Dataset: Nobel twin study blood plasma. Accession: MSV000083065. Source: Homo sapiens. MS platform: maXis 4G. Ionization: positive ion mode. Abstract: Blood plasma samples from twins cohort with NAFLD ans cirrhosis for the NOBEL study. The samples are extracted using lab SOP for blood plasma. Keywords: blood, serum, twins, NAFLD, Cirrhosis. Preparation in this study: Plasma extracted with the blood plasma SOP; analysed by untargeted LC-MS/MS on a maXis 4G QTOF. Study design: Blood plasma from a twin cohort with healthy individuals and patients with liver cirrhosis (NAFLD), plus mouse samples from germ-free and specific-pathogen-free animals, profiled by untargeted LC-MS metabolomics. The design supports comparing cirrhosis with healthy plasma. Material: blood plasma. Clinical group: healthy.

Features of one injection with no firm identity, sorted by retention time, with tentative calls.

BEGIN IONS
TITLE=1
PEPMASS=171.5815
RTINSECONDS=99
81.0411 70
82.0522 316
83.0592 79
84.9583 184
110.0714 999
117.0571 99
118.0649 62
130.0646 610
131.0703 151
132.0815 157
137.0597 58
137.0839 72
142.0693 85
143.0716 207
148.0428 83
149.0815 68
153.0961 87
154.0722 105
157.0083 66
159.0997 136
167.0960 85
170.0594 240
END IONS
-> Not annotated.

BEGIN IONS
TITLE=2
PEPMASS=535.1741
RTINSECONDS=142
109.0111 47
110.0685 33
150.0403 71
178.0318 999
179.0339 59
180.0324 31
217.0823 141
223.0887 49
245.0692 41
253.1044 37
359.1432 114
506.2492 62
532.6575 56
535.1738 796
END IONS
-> C25H31N2O9S+; most likely C25H30N2O9S as [M+H]+. No structure assigned. Likely class: Benzothiazepines. (p = 0.88).
Chance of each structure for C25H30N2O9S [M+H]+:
CN(C)CCN1C(=O)C(OC2OC(C(=O)O)C(O)C(O)C2O)C(c2ccc(O)cc2)Sc2ccccc21 (in silico), p=0.16
other, p=0.84
Assigned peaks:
535.1738 = precursor
359.1432 = C19H23N2O3S+ (C6H8O6 lost)
245.0692 = C7H17O7S+
217.0823 = C8H13N2O5+
178.0318 = C9H8NOS+
150.0403 = C4H8NO5+
109.0111 = C6H5S+

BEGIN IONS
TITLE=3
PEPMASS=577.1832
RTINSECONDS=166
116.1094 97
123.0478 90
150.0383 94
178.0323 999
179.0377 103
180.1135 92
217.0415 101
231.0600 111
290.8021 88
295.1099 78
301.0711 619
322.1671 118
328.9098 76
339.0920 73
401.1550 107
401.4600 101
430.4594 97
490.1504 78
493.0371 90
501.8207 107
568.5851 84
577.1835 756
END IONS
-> Best ion formula, uncertain: C27H33N2O10S+. This scan alone may not settle the call. (p = 0.67).
Chance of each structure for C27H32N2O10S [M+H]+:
CC(=O)OC1C(=O)N(CCN(C)C)c2ccccc2SC1c1ccc(OC2OC(C(=O)O)C(O)C(O)C2O)cc1 (in silico), p=0.13
other, p=0.87
Assigned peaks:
577.1835 = precursor
490.1504 = C27H24NO8+ (H9NO2S lost)
401.1550 = C17H25N2O9+ (C10H8OS lost)
295.1099 = C14H19N2O3S+
178.0323 = C9H8NOS+
123.0478 = C4H11O2S+

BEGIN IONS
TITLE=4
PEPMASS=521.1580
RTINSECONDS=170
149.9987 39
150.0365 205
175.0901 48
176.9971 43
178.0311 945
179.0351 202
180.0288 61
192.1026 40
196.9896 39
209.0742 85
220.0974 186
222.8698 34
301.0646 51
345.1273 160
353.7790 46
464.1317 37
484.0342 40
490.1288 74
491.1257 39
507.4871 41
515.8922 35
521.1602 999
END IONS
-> Ion formula C24H29N2O9S+; adduct and structure open. This scan alone may not settle the call.

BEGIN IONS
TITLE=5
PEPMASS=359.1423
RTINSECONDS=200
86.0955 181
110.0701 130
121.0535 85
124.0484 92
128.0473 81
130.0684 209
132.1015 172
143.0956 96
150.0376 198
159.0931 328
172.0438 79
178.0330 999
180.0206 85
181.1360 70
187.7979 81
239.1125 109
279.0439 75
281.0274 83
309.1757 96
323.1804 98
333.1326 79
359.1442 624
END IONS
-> C19H23N2O3S+; most likely C19H22N2O3S as [M+H]+. No structure assigned. (p = 0.88).
Chance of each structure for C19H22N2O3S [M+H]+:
CNCCN1C(=O)C(O)C(c2ccc(OC)cc2)Sc2ccccc21, p=0.32
Deacetyl-O-demethyldiltiazem, CN(C)CCN1C(=O)C(O)C(c2ccc(O)cc2)Sc2ccccc21, p=0.09
other, p=0.59
Assigned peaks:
359.1442 = precursor
178.0330 = C9H8NOS+ (C10H15NO2 lost)
150.0376 = C8H8NS+
132.1015 = C6H14NO2+
130.0684 = C6H12NS+
86.0955 = C5H12N+

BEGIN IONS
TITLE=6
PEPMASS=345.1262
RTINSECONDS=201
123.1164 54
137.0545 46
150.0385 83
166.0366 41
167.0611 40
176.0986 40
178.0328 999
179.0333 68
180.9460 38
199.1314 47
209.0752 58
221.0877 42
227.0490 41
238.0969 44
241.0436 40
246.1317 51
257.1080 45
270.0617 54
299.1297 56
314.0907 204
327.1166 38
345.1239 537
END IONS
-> Formula candidates: C18H21N2O3S+ (score 0.24, explains 54%). By mass alone: 123.1164 C9H15+.

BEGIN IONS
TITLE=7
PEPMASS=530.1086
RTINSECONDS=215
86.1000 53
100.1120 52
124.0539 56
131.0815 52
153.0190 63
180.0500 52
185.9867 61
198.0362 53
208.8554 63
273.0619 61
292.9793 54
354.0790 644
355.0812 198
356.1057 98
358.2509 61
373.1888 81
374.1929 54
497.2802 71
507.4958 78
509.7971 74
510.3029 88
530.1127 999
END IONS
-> By mass alone: 131.0815 C5H11N2O2+, 100.1120 C6H14N+.

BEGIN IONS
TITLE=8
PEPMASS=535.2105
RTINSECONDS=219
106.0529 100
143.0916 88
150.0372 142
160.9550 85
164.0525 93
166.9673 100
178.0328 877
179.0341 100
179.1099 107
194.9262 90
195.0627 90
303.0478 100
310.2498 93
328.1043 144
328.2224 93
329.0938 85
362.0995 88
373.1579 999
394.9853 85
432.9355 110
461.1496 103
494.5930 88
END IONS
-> Losses from the precursor: C6H10O5 to 373.1579.

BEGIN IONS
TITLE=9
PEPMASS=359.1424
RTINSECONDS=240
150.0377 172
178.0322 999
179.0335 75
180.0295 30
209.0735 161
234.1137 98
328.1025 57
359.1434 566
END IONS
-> [M+H]+ of C19H22N2O3S; a weak lead is CNCCN1C(=O)C(O)C(c2ccc(OC)cc2)Sc2ccccc21 or something close to it. (p = 0.51).
Chance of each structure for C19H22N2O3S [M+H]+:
CNCCN1C(=O)C(O)C(c2ccc(OC)cc2)Sc2ccccc21, p=0.31
Deacetyl-O-demethyldiltiazem, CN(C)CCN1C(=O)C(O)C(c2ccc(O)cc2)Sc2ccccc21, p=0.24
other, p=0.45
Assigned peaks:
359.1434 = precursor
209.0735 = C10H13N2OS+ (C9H10O2 lost)
178.0322 = C9H8NOS+ (C10H15NO2 lost)
150.0377 = C8H8NS+

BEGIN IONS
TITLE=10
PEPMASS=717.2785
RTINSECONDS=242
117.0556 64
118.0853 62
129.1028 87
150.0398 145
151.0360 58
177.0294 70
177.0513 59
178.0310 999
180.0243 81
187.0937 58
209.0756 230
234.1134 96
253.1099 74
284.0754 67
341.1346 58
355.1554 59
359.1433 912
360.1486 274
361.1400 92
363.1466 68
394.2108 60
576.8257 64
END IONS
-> Best ion formula, uncertain: C40H42N2NaO9+.

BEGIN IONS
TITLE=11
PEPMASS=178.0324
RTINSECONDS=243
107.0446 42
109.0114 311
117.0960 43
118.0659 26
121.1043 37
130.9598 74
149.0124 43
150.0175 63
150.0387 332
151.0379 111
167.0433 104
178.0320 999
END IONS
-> Ion formula C9H8NOS+; adduct and structure open. May be an in-source fragment.

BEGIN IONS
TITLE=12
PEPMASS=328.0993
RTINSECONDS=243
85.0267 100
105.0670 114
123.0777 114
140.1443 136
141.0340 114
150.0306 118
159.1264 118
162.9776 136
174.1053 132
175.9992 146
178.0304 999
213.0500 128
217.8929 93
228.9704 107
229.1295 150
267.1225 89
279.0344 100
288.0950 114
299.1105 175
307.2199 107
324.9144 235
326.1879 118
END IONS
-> Best ion formula, uncertain: C18H18NO3S+. May be an in-source fragment. Much of the strong signal is not assigned to this ion.

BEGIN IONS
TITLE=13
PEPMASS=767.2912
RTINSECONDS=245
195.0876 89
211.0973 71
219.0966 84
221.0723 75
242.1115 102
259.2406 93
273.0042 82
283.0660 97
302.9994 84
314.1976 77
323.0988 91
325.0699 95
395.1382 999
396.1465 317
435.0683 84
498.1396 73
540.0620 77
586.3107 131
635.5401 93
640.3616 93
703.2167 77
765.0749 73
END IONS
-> [2M+Na]+ of C20H24N2O3S, probably Desacetyldiltiazem, COc1ccc(C2Sc3ccccc3N(CCN(C)C)C(=O)C2O)cc1. Likely class: Benzothiazepines. This ion alone may not settle the call. (p = 0.89).
Assigned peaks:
242.1115 = C8H17N3NaO4+
221.0723 = C9H14N2NaOS+
219.0966 = C8H15N2O5+

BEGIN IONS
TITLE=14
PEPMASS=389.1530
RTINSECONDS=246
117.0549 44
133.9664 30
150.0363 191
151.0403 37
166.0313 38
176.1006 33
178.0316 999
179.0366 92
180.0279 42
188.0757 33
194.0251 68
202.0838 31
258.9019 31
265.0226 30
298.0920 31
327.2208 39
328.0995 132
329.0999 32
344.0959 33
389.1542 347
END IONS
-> C20H25N2O4S+; most likely C20H24N2O4S as [M+H]+. No structure assigned. (p = 0.79).
Chance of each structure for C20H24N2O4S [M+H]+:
COc1ccc(C2Sc3ccccc3N(CC[N+](C)(C)[O-])C(=O)C2O)cc1, p=0.14
other, p=0.86
Assigned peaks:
389.1542 = precursor
328.0995 = C18H18NO3S+ (C2H7NO lost)
178.0316 = C9H8NOS+
150.0363 = C8H8NS+
117.0549 = C5H9O3+

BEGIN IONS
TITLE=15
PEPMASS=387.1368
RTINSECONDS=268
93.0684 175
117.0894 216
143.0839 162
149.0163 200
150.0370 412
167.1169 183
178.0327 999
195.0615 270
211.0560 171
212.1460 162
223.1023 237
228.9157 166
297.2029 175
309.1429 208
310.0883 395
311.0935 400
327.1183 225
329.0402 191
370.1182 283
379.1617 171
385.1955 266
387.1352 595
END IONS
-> Best ion formula, uncertain: C20H23N2O4S+.

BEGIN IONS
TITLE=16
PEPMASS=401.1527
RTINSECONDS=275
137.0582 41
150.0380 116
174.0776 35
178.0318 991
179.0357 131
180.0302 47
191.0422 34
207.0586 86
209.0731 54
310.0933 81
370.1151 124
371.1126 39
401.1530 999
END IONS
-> [M+H]+ of C21H24N2O4S, probably N-Desmethyl Diltiazem, CNCCN1C(=O)C(OC(C)=O)C(c2ccc(OC)cc2)Sc2ccccc21. Likely class: Benzothiazepines. (p = 0.74).
Chance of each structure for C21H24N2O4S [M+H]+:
N-Desmethyl Diltiazem, CNCCN1C(=O)C(OC(C)=O)C(c2ccc(OC)cc2)Sc2ccccc21, p=0.74
other, p=0.26
Assigned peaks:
401.1530 = precursor
207.0586 = C10H11N2OS+ (C11H14O3 lost)
178.0318 = C9H8NOS+
150.0380 = C8H8NS+

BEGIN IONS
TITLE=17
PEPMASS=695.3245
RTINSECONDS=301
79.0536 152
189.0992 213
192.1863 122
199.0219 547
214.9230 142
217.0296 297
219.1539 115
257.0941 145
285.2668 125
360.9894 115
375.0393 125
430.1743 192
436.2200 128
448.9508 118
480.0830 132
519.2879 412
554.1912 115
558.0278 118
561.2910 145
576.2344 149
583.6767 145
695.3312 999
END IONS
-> By mass alone: 79.0536 C6H7+.

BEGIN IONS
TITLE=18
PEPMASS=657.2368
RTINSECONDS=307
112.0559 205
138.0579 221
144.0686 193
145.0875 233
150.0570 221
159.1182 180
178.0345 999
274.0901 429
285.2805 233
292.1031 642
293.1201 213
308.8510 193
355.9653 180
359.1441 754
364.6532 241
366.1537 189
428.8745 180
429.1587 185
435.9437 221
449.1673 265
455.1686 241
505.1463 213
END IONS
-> Ion formula C25H41N2O18+; adduct and structure open. Likely class: Organooxygen compounds. This scan alone may not settle the call. (p = 0.91).
Chance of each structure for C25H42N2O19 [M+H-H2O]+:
Adgggg, CC(=O)NC1C(O)CC(OC2C(O)C(CO)OC(OC3C(O)C(CO)OC(O)C3NC(C)=O)C2O)(C(=O)O)OC1C(O)C(O)CO, p=0.08
6'-SLN, CC(=O)NC1C(O)OC(CO)C(OC2OC(COC3(C(=O)O)CC(O)C(NC(C)=O)C(C(O)C(O)CO)O3)C(O)C(O)C2O)C1O, p=0.07
other, p=0.85
Assigned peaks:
429.1587 = C16H29O13+
366.1537 = C18H24NO7+
359.1441 = C15H23N2O8+
293.1201 = C22H15N+•
292.1031 = C11H18NO8+
178.0345 = C5H8NO6+
144.0686 = C9H8N2+•

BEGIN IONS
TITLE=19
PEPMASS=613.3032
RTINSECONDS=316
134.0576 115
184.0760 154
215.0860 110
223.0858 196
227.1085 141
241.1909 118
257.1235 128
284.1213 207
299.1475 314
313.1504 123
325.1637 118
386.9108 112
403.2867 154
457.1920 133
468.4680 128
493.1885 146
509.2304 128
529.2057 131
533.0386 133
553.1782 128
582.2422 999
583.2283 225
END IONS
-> Best ion formula, uncertain: C35H41N4O6+. This scan alone may not settle the call.

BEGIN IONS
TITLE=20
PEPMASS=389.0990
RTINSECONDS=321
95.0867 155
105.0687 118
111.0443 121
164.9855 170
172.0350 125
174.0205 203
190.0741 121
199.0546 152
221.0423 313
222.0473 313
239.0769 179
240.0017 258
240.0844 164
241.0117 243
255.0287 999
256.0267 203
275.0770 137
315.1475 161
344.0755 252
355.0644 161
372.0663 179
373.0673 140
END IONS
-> By mass alone: 111.0443 C6H7O2+.

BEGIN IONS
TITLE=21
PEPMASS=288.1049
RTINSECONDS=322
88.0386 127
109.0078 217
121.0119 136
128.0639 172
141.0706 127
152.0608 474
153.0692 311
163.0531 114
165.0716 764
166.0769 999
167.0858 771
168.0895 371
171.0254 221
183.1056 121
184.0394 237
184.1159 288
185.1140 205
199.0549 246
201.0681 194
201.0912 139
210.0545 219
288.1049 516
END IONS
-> Best ion formula, uncertain: C16H18NO2S+.

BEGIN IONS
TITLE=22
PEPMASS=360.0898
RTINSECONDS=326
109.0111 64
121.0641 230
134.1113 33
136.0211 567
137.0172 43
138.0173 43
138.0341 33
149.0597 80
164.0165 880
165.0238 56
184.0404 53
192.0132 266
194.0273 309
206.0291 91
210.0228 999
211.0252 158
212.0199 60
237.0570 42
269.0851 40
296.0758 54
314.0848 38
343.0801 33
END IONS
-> Tentatively COc1ccc(C2Sc3ccccc3N(CC(=O)O)C(=O)C2O)cc1 (C18H17NO5S, [M+H]+). (p = 0.66).
Chance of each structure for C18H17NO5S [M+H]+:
COc1ccc(C2Sc3ccccc3N(CC(=O)O)C(=O)C2O)cc1, p=0.66
other, p=0.34
Assigned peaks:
237.0570 = C12H13O3S+ (C6H5NO2 lost)
210.0228 = C9H8NO3S+ (C9H10O2 lost)
194.0273 = C9H8NO2S+ (C9H10O3 lost)
164.0165 = C8H6NOS+ (C10H12O4 lost)
149.0597 = C9H9O2+
136.0211 = C7H6NS+
121.0641 = C8H9O+
109.0111 = C6H5S+

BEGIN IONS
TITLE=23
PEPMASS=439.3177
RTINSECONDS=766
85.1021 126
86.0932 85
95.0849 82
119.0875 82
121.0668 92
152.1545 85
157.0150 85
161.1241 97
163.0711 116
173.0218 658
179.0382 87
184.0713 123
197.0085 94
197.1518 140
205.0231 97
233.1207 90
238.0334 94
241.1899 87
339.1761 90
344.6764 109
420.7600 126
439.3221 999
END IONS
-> By mass alone: 95.0849 C7H11+.
